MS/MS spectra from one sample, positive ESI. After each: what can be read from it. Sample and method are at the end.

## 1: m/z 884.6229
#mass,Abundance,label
884.6123,1000,C50H88NNaO8P+ (precursor)
825.5352,104,C47H79NaO8P+
119.0845,96,C9H11+
171.0996,47,C7H16NaO3+
630.4695,36,
554.7635,24,
825.4946,19,
Annotation: Likely formula C50H88NO8P ([M+Na]+, ion C50H88NNaO8P+). Likely class: Glycerophospholipids. This scan alone may not settle the call. Confidence 0.91. Retention time: 6.7 min.

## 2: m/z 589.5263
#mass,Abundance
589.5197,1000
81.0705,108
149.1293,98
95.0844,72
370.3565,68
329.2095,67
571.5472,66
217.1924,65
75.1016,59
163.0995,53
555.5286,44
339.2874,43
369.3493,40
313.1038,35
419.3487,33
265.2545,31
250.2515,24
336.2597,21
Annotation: Ion formula probably C38H69O4+. Retention time: 6.9 min.

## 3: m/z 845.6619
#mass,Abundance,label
845.6508,1000,C48H91N2NaO6P+ (precursor)
786.5770,302,C45H82NNaO6P+
683.6370,244,
662.5847,206,
665.6305,182,
184.0737,178,
788.6164,136,
787.5790,106,
86.0944,82,
682.6275,49,
684.6418,30,
60.0550,27,
184.8028,25,
705.5834,24,
414.8459,24,
157.1032,21,
788.1249,17,
666.6234,17,
Annotation: A weak lead: SM 43:4;O2, C48H91N2O6P, [M+Na]+. Confidence 0.56. Retention time: 6.9 min.

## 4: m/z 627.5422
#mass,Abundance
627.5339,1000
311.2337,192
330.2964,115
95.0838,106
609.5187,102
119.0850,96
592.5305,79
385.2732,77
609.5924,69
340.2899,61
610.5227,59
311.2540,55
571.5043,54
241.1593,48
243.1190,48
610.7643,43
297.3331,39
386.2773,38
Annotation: Ion formula probably C41H71O4+. This scan alone may not settle the call. Retention time: 6.9 min.

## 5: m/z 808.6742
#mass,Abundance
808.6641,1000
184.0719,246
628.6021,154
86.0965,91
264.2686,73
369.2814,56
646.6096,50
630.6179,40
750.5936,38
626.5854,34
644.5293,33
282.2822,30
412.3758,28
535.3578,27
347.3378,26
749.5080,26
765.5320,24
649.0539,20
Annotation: Precursor loses C6H12O6 to 628.6021. Low-mass fragments fit 86.0965 C5H12N+. No formula scored well. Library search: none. Retention time: 7.0 min.

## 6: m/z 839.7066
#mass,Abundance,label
839.6956,1000,C49H96N2O6P+ (precursor)
184.0728,549,C5H15NO4P+
821.6645,158,C49H92NO6P+•
659.6125,151,
146.9848,109,C4H4O4P+
822.6843,99,
559.4362,77,
408.3033,72,
658.6105,46,C43H80NO3+
804.6722,30,
566.4470,29,
293.2660,27,
656.5717,26,C39H79NO4P+
381.3330,26,
583.4319,18,
433.2275,17,
642.6309,13,
780.5895,12,
Annotation: A weak lead: SM 44:3;O2, C49H95N2O6P, [M+H]+. Confidence 0.53. Retention time: 7.1 min.

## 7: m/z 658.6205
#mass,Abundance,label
640.6051,1000,C43H78NO2+
641.6002,319,
459.2802,238,
275.2357,223,C19H31O+
658.6138,205,C43H80NO3+ (precursor)
257.2261,201,C19H29+
221.1420,201,C13H19NO2+•
274.2548,173,
81.0697,165,C6H9+
622.5955,150,C43H76NO+
366.3723,144,C24H48NO+
67.0531,142,C5H7+
203.1801,136,C15H23+
274.2947,122,
623.5894,112,
159.1133,108,
175.1506,75,
313.2750,65,C19H37O3+
Annotation: A weak lead: Cer 43:4;O2, C43H79NO3, [M+H]+. Confidence 0.58. Retention time: 7.1 min.

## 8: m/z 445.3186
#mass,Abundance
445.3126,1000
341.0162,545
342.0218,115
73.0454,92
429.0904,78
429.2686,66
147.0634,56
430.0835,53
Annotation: Reads as siloxane background ion. Confidence 0.95. Retention time: 7.2 min.

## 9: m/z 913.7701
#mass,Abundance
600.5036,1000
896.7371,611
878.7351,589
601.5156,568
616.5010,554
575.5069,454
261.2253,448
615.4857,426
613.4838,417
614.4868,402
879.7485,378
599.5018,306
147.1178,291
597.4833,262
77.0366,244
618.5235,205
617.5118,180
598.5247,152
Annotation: Ion formula probably C61H101O5+. Retention time: 7.2 min.

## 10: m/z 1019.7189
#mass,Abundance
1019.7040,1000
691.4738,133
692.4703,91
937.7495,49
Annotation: Ion formula probably C67H96NaO6+. Another ion of the same compound would help confirm this. Retention time: 7.4 min.

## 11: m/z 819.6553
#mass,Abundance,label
819.6467,1000,C51H88NaO6+ (precursor)
171.1171,423,C13H15+
384.3736,283,
603.5377,245,C39H71O4+
73.0468,179,
542.4247,149,
563.3976,120,
93.0684,119,
679.5554,109,
356.0688,95,
89.0589,68,
342.0196,30,
Annotation: Ion formula probably C51H88NaO6+. Confidence 0.70. Retention time: 7.5 min.

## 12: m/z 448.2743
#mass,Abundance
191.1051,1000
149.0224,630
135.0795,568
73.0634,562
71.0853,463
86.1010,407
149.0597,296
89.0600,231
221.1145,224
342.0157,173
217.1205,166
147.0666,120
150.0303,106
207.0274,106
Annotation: Low-mass fragments fit 89.0600 C4H9O2+, 71.0853 C5H11+. No formula scored well. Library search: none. Retention time: 8.7 min.

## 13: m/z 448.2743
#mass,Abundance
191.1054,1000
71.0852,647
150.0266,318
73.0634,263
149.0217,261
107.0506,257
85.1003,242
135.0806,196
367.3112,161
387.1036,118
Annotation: Low-mass fragments fit 85.1003 C6H13+, 71.0852 C5H11+. No formula scored well. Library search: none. Retention time: 9.0 min.

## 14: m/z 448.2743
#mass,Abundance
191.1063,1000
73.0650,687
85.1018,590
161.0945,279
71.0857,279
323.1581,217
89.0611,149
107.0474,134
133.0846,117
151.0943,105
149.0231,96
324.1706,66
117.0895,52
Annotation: Low-mass fragments fit 85.1018 C6H13+, 73.0650 C4H9O+, 71.0857 C5H11+. No formula scored well. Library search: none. Retention time: 9.0 min.

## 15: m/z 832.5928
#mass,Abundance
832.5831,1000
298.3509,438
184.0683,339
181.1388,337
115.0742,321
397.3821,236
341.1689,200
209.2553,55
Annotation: Ion formula probably C48H83NO8P+. Retention time: 9.5 min.

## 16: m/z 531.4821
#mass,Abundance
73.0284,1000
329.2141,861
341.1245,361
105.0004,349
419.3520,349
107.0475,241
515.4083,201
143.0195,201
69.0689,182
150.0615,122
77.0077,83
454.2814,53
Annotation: Low-mass fragments fit 73.0284 C3H5O2+, 69.0689 C5H9+. No formula scored well. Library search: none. Retention time: 11.1 min.

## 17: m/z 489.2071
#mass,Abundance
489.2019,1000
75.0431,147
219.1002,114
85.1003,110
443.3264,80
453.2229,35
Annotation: Low-mass fragments fit 85.1003 C6H13+, 75.0431 C3H7O2+. No formula scored well. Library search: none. Retention time: 11.4 min.

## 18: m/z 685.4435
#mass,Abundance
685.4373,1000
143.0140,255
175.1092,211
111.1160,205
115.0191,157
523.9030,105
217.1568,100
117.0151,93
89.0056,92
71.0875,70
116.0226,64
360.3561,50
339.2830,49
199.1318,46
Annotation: Ion formula probably C42H63NaO4P+. Another ion of the same compound would help confirm this. Retention time: 11.9 min.

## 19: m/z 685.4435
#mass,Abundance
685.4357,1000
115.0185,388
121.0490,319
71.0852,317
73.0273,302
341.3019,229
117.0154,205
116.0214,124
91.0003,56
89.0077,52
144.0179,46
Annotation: Ion formula probably C42H63NaO4P+. Another ion of the same compound would help confirm this. Retention time: 12.2 min.

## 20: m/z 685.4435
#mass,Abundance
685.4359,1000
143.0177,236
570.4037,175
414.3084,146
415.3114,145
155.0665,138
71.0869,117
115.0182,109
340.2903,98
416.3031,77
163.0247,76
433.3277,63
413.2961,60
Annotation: Ion formula probably C42H63NaO4P+. Another ion of the same compound would help confirm this. Retention time: 12.2 min.

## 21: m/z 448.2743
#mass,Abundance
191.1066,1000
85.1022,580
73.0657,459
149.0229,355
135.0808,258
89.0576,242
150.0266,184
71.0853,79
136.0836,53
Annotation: Low-mass fragments fit 135.0808 C9H11O+, 73.0657 C4H9O+, 71.0853 C5H11+. No formula scored well. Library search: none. Retention time: 12.2 min.

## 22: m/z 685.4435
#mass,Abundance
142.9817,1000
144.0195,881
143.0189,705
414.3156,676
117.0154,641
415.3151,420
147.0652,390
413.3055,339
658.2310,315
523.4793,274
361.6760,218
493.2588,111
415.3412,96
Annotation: Ion formula probably C42H63NaO4P+. Another ion of the same compound would help confirm this. Retention time: 12.5 min.

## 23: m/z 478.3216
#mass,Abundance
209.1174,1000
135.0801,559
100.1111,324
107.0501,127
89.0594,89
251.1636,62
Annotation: Candidate ion formulas, none certain: C27H44NO6+ 0.50. If C27H44NO6+: peaks explained: 251.1636 C15H23O3+, 209.1174 C12H17O3+, 135.0801 C9H11O+, 107.0501 C7H7O+, 100.1111 C6H14N+. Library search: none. Retention time: 12.9 min.

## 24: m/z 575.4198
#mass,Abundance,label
575.4120,1000,C29H60NaO9+ (precursor)
151.1115,237,C10H15O+
263.2373,148,C18H31O+
470.3203,60,
270.3139,52,
Annotation: Ion formula probably C29H60NaO9+. Another ion of the same compound would help confirm this. Confidence 0.67. Retention time: 13.2 min.

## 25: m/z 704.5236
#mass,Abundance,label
704.5175,1000,C34H74NO13+ (precursor)
89.0606,447,C4H9O2+
71.0834,413,
133.0854,373,C6H13O3+
115.0200,215,
141.1638,206,C10H21+
432.8526,87,
547.3347,80,C24H51O13+
Annotation: Ion formula probably C34H74NO13+. Confidence 0.63. Retention time: 13.3 min.
Chance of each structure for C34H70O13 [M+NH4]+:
- 0.11 CCCCCCCCCCOCCOCCOCCOCCOCCOCCOCCOCCOCCOCCOCCOCCO
- 0.89 other

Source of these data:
MS platform: 6560 Q-TOF LC/MS
Study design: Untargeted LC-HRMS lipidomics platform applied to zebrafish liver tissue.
Preparation in this study: Lipid extraction of zebrafish liver; LC-MS/MS on an Agilent 6560 ion mobility Q-TOF, MS2 acquisition of pooled QC samples.
Run type: pooled QC
Data set: Lipidomics of zebrafish liver tissues
